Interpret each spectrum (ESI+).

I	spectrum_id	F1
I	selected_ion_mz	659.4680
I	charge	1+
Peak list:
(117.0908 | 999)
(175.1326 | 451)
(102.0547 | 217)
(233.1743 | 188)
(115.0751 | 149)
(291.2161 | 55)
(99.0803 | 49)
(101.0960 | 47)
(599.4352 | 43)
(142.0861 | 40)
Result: Small ions: 117.0908 C6H13O2+, 115.0751 C6H11O2+, 102.0547 C4H8NO2+. No confident formula. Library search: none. It comes off at 548 s.

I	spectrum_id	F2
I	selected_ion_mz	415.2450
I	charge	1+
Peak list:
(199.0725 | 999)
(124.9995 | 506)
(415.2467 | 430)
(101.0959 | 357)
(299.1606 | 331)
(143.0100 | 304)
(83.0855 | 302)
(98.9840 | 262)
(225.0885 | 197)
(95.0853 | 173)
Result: Likely bis(2-butoxyethyl) 2-(3-hydroxybutoxy)ethyl phosphate, CCCCOCCOP(=O)(OCCOCCCC)OCCOCCC(C)O or a close isomer (C18H39O8P, [M+H]+). It comes off at 565 s.

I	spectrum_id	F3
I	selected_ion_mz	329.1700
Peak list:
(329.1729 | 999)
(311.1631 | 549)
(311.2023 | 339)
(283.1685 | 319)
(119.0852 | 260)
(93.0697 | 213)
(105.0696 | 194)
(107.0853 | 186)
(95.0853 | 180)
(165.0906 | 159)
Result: Small ions: 119.0852 C9H11+, 105.0696 C8H9+, 93.0697 C7H9+. No confident formula. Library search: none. It comes off at 550 s.

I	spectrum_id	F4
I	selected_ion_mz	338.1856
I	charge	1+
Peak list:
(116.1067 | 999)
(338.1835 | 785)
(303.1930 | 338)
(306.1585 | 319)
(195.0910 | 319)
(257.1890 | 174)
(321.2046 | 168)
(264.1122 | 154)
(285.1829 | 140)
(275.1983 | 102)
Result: Neutral losses: CH4O to 306.1585. Small ions: 116.1067 C6H14NO+. No confident formula. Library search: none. It comes off at 565 s.

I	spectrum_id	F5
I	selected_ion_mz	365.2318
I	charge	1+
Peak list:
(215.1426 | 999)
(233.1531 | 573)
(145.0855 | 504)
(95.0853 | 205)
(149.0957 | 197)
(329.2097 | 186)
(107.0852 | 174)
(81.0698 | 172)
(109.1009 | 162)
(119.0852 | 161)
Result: Neutral losses: 2 H2O to 329.2097. Ion C21H33O5+, likely [M+H]+ of C21H32O5; structure open. It comes off at 564 s.

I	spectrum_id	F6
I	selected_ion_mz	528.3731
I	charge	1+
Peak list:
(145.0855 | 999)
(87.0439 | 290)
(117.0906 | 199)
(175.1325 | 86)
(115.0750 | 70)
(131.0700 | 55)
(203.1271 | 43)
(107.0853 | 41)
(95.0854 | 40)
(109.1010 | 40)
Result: Ion C25H54NO10+, likely [M+NH4]+ of C25H50O10; structure open. It comes off at 554 s.

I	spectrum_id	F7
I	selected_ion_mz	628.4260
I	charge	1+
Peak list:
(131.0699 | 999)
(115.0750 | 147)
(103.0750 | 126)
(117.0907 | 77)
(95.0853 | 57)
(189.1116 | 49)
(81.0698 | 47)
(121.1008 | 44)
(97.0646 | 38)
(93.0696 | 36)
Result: Ion C30H62NO12+, likely [M+NH4]+ of C30H58O12; structure open. It comes off at 563 s.

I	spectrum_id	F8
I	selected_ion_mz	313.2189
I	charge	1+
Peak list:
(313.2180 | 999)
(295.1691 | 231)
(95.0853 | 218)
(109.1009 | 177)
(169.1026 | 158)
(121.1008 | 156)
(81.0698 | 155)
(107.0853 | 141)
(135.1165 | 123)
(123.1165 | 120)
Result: Small ions: 109.1009 C8H13+, 95.0853 C7H11+, 81.0698 C6H9+. No confident formula. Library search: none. It comes off at 566 s.

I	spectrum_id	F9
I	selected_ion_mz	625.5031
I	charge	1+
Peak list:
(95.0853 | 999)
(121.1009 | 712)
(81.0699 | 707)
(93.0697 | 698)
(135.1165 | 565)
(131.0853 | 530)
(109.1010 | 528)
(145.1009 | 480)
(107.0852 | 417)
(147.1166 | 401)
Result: Tentative composition C37H69O7+. It comes off at 548 s.

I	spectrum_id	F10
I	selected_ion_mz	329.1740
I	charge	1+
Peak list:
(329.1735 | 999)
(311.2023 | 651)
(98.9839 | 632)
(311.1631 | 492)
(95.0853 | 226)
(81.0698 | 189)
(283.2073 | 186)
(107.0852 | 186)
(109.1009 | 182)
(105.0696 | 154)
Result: Neutral losses: H2O to 311.1631. Ion formula C20H25O4+; adduct and structure open. Possibly formed in the source. It comes off at 564 s.

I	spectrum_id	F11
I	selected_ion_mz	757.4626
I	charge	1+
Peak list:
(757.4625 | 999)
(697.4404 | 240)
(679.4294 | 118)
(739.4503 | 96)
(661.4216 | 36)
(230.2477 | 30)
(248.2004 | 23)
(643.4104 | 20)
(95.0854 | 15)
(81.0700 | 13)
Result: Neutral losses: H2O to 739.4503, C2H4O2 to 697.4404. Ion C42H65N2O10+, likely [M+H]+ of C42H64N2O10; structure open. It comes off at 567 s.
Chance of each structure for C42H64N2O10 [M+H]+: CNCCNCC1(O)C2OC(=O)C=C2C2C(CC3(O)C2(C)CCC2C3(O)CC3CC(C(C)C4CCCC4)CCC4C(O)CCC2(C=O)C34OC(C)=O)C1O (in silico) (0.05); CNCCNCC1(O)C2OC(=O)C=C2C2C(CC3(OC(C)=O)C2(C)CCC2C3(O)CC3CC(C(C)C4CCCC4)CCC4C(O)CCC2(C=O)C34O)C1O (in silico) (0.03); CNCCNCC1(O)C2OC(=O)C=C2C2C(CC3(O)C2(C)CCC2C3(O)CC3CC(C(C)C4CCCC4)CCC4C(OC(C)=O)CCC2(C=O)C34O)C1O (in silico) (0.03); not listed (0.89)

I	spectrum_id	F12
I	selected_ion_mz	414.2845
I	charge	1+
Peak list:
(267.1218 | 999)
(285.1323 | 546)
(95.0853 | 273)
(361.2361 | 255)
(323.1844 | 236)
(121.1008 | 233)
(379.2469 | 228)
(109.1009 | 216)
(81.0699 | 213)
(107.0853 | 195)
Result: Neutral losses: H2O + NH3 to 379.2469. Ion C22H40NO6+, likely [M+NH4]+ of C22H36O6; structure open. It comes off at 559 s.

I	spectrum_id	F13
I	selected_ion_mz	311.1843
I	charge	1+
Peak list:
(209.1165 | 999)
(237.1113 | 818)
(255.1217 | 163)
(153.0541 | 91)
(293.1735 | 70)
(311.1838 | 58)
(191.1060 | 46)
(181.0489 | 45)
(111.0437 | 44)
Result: Neutral losses: C4H8 to 255.1217. Ion C17H27O5+, likely [M+H]+ of C17H26O5; structure open. It comes off at 551 s.

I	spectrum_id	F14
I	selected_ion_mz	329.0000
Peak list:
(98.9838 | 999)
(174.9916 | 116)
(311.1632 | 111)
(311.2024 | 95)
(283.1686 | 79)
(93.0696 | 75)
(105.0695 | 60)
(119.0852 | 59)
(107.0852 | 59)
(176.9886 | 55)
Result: Small ions: 119.0852 C9H11+, 105.0695 C8H9+, 93.0696 C7H9+. No confident formula. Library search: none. It comes off at 559 s.

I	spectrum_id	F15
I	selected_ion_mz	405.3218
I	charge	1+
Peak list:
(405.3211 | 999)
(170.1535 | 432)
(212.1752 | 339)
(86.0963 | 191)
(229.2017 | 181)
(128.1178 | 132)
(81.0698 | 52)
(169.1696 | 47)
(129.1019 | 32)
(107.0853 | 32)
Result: Ion C23H41N4O2+, likely [M+H]+ of C23H40N4O2; structure open. It comes off at 554 s.
